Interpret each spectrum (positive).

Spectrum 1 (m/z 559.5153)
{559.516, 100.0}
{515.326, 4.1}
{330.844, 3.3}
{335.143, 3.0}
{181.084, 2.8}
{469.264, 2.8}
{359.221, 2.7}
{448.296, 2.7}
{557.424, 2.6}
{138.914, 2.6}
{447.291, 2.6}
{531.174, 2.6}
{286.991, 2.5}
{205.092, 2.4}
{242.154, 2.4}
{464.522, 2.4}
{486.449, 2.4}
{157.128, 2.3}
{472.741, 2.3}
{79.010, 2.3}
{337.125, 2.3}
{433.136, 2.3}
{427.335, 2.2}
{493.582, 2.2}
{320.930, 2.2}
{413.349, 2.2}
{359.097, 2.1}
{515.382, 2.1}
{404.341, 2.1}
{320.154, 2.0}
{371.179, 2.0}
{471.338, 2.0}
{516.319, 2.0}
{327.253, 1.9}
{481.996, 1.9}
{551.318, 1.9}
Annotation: Tentative composition C34H68N2NaO2+. This ion alone may not settle the call. Eluted at 650 s.

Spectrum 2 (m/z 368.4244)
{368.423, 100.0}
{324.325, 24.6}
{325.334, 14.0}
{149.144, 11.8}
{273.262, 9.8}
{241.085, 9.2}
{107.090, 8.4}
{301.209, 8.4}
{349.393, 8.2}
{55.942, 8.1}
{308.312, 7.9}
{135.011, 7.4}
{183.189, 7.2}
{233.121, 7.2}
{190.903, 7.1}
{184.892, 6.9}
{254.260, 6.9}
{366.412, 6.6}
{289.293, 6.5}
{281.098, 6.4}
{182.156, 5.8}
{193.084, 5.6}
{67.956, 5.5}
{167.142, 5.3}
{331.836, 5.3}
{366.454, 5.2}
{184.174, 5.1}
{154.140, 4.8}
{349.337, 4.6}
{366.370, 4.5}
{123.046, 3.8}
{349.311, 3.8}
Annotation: Tentative composition C25H54N+. Eluted at 646 s.

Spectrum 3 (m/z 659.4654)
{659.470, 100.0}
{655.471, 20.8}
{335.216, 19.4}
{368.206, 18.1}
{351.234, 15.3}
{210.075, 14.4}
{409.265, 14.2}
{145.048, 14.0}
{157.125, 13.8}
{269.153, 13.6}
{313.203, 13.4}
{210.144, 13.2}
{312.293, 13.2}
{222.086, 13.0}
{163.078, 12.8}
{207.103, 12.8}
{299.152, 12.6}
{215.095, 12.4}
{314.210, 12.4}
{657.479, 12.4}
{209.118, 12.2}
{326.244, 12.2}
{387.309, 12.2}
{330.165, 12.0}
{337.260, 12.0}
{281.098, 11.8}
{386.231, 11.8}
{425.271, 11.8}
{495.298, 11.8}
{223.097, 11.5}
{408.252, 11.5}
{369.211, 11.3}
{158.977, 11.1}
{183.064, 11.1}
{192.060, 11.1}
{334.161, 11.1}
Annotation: Tentative composition C34H68NaO10+. This ion alone may not settle the call. Eluted at 578 s.

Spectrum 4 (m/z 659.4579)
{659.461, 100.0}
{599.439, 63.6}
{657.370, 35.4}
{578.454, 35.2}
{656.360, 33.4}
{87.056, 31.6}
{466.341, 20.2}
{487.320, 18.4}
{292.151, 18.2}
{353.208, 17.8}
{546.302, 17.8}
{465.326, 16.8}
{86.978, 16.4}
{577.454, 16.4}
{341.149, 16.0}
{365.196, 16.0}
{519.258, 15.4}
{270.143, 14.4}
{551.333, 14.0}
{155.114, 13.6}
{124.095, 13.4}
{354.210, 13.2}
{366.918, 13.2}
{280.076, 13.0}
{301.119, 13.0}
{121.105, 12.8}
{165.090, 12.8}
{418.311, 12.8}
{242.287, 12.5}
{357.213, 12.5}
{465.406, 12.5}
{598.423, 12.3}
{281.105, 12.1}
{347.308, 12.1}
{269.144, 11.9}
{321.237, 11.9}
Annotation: Losses from the precursor: C2H4O2 to 599.439. Fragments with one fitting formula: 87.056 C3H7N2O+. No formula scored well. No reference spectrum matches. Eluted at 586 s.

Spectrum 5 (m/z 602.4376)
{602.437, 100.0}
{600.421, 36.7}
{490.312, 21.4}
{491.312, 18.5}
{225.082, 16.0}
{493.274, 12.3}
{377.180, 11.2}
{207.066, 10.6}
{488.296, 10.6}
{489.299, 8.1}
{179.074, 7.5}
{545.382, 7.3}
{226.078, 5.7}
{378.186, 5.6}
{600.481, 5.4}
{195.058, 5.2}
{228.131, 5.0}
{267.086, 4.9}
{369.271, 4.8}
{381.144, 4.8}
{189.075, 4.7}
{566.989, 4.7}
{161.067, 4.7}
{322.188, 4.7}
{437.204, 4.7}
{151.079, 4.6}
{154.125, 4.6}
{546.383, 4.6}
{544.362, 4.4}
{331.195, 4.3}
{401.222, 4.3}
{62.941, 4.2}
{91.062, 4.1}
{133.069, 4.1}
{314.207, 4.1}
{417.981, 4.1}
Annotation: Fragments: 490.312 C26H45NNaO6+, 488.296 C26H43NNaO6+, 207.066 C11H11O4+. Tentative composition C34H61NNaO6+. Eluted at 625 s.

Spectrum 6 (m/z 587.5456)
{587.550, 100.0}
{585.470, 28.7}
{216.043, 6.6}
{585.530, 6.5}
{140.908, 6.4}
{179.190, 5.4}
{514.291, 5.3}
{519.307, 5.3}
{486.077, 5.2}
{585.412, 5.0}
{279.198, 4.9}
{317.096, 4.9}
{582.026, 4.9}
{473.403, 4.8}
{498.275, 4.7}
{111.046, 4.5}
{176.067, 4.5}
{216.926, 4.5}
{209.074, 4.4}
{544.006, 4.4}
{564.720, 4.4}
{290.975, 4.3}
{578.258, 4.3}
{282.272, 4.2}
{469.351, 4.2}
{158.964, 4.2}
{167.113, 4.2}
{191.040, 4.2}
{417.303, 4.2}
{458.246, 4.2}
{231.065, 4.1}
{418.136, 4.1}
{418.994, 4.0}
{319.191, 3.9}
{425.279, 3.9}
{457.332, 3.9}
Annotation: Tentative composition C36H72N2NaO2+. This ion alone may not settle the call. Eluted at 652 s.

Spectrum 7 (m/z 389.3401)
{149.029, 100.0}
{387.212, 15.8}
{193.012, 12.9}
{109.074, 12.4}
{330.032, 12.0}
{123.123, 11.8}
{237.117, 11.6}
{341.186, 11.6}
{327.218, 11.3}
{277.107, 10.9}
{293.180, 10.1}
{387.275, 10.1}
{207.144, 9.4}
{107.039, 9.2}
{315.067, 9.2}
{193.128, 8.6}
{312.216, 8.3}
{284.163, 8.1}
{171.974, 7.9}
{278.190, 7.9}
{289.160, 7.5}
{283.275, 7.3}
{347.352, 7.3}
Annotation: Tentative composition C24H46NaO2+. This ion alone may not settle the call. Some main peaks are unassigned, so the spectrum may be mixed. Eluted at 607 s.

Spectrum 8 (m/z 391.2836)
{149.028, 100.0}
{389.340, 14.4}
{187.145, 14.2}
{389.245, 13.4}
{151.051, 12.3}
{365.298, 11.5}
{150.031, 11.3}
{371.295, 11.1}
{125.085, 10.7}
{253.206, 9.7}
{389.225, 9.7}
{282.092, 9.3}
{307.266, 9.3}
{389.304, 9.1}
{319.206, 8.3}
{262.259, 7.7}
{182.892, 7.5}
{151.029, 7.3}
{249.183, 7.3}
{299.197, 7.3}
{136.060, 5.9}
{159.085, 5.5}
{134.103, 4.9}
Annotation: The ion is C24H39O4+. This scan alone may not settle the call. Some main peaks are unassigned, so the spectrum may be mixed. Eluted at 604 s.

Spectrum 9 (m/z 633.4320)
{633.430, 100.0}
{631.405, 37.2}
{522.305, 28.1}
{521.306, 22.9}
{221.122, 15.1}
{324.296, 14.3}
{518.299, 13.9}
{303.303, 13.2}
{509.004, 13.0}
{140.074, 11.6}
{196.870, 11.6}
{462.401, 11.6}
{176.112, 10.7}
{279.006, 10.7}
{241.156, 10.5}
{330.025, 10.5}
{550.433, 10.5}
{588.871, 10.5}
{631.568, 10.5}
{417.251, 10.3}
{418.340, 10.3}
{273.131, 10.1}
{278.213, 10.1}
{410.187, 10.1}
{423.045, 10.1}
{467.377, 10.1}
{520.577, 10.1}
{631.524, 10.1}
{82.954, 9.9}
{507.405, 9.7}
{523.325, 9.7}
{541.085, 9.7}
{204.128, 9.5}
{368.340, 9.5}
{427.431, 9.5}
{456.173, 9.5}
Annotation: Tentative composition C35H62NaO8+. This scan alone may not settle the call. Eluted at 656 s.

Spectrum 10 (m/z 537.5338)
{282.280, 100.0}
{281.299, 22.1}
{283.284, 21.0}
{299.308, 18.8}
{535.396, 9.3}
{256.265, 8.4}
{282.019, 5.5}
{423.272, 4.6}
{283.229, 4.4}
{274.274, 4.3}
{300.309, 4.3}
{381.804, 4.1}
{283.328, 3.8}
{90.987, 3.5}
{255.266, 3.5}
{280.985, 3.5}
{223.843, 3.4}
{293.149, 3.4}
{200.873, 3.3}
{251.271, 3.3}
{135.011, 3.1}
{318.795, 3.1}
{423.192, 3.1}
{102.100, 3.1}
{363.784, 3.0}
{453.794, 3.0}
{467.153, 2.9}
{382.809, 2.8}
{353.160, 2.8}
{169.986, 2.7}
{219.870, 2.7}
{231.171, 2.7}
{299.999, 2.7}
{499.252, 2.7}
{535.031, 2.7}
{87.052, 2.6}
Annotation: Tentative composition C34H69N2O2+. This scan alone may not settle the call. Eluted at 654 s.
Structure candidates for C34H68N2O2 [M+H]+, most likely first: N-[2-(hexadecanoylamino)ethyl]hexadecanamide, CCCCCCCCCCCCCCCC(=O)NCCNC(=O)CCCCCCCCCCCCCCC, p=22%; 2-hexyl-N-[2-(2-hexyldecanoylamino)ethyl]decanamide, CCCCCCCCC(CCCCCC)C(=O)NCCNC(=O)C(CCCCCC)CCCCCCCC, p=8%; other, p=70%

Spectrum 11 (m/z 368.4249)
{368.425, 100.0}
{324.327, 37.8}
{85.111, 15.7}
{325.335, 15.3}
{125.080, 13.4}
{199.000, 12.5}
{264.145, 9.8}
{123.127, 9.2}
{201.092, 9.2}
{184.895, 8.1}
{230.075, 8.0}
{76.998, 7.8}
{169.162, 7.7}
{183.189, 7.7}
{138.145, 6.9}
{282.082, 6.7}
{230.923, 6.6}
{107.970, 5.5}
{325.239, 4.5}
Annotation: Tentative composition C25H54N+. This scan alone may not settle the call. Eluted at 691 s.

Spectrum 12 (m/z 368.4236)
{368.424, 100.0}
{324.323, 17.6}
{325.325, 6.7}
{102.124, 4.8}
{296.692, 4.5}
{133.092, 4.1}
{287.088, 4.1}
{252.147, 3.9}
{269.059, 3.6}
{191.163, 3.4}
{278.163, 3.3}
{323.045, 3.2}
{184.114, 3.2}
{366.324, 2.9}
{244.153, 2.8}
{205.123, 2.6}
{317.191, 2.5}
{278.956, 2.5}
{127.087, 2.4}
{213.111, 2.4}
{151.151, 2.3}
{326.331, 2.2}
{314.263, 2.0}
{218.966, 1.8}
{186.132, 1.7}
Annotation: Tentative composition C25H54N+. This scan alone may not settle the call. Eluted at 787 s.

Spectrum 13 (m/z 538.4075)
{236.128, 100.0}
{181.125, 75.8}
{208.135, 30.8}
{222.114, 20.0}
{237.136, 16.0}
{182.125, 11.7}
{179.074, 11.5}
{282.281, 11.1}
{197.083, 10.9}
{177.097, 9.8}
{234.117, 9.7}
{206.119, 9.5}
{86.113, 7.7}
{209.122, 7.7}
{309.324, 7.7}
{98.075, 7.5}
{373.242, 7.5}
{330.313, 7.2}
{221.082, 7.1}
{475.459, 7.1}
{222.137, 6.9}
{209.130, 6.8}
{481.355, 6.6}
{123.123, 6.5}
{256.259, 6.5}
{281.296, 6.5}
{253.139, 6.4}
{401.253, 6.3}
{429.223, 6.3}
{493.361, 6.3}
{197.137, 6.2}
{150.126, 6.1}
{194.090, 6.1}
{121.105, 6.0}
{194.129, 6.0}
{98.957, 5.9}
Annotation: Tentative composition C31H56NO6+. This scan alone may not settle the call. Eluted at 584 s.

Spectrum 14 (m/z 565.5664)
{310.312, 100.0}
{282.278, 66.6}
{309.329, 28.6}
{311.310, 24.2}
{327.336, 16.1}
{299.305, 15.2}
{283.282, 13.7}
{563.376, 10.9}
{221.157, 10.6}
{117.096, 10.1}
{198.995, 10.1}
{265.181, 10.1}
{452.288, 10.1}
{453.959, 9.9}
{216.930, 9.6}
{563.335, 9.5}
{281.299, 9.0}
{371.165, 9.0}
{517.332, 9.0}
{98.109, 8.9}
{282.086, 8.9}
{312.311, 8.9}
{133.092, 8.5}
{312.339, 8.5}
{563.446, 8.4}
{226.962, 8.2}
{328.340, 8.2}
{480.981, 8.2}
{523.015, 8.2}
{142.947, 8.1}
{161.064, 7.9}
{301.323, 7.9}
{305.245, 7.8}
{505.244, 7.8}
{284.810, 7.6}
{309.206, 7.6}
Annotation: Fragments: 327.336 C20H43N2O+, 310.312 C20H40NO+, 299.305 C18H39N2O+, 282.278 C18H36NO+. Tentative composition C36H73N2O2+. Eluted at 649 s.
Structure candidates for C36H72N2O2 [M+H]+, most likely first: N-[2-(hexadecanoylamino)ethyl]octadecanamide, CCCCCCCCCCCCCCCCCC(=O)NCCNC(=O)CCCCCCCCCCCCCCC, p=31%; N-[4-(hexadecanoylamino)butyl]hexadecanamide, CCCCCCCCCCCCCCCC(=O)NCCCCNC(=O)CCCCCCCCCCCCCCC, p=10%; other, p=59%

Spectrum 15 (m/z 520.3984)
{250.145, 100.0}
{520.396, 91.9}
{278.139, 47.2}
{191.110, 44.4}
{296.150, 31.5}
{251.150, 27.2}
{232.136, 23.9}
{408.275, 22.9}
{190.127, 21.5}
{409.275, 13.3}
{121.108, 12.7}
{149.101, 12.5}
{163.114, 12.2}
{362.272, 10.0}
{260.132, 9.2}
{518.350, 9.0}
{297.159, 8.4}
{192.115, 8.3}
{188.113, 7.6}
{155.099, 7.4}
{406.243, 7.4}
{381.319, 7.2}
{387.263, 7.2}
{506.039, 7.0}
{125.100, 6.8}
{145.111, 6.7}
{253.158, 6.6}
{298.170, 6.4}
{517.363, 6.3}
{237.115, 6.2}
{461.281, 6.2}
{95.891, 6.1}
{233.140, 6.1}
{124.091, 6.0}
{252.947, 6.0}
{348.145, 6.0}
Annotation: Tentative composition C31H54NO5+. This scan alone may not settle the call. Eluted at 617 s.

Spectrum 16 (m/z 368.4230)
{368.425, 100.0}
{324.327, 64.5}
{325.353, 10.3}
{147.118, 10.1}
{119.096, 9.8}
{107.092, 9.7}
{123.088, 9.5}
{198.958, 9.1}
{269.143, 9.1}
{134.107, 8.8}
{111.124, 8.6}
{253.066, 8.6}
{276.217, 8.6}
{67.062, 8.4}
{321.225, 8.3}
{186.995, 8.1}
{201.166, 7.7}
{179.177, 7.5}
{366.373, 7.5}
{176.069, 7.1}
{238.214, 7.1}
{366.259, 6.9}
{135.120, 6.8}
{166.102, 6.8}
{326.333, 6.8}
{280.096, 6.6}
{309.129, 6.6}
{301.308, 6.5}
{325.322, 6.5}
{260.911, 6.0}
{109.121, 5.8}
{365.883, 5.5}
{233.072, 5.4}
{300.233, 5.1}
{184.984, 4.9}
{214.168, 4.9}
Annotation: Tentative composition C25H54N+. This scan alone may not settle the call. Eluted at 723 s.

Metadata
Organism: Mus musculus
Mass spectrometer: maXis
Preparation in this study: Tissue and swab extracts in ethanol-water (9:1) or methanol-water (1:1) with sulfa drug internal standards; reverse phase C18 LC-MS, ESI positive, maXis impact HD QTOF.
This injection: method: extraction ethanol-water (9:1); C18 positive ESI; health: healthy; sex: female; genotype: specific pathogen free; extract: ethanol-water (9:1)
Project: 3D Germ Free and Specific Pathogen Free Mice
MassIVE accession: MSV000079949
